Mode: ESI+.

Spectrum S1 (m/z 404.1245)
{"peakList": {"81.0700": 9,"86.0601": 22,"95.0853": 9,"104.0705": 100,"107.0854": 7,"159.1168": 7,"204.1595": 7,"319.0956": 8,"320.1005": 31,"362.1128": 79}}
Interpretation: Low-mass fragments fit 159.1168 C12H15+, 107.0854 C8H11+, 104.0705 C4H10NO2+, 95.0853 C7H11+, 86.0601 C4H8NO+, 81.0700 C6H9+. Ranked ion formulas (unconfirmed): C17H23N3NaO5S+ 0.17. Retention 4.3 min.

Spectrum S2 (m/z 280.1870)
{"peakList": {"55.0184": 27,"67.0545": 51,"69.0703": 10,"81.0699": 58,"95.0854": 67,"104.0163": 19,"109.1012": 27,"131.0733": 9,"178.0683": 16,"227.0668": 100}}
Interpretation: Low-mass fragments fit 109.1012 C8H13+, 95.0854 C7H11+, 81.0699 C6H9+, 69.0703 C5H9+, 67.0545 C5H7+, 55.0184 C3H3O+. Retention 4.7 min.

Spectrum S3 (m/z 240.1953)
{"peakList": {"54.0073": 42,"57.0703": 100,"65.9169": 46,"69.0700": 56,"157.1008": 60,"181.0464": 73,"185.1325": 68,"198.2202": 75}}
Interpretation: Tentative composition C14H26NO2+. Retention 4.9 min.

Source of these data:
Source: Mus musculus
Instrument: Q Exactive
Preparation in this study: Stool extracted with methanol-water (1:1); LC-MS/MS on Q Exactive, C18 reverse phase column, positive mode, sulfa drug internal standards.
Sleep: ad libitum
Extract: methanol-water (1:1)
Treatment: BBS (control)
Strain: C57BL/6N
Method: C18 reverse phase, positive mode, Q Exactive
Time: surgery
Material: stool
Latitude and longitude as deposited: 42.06 N, 87.67 W
Dataset: ONR Primary - Stool
Repository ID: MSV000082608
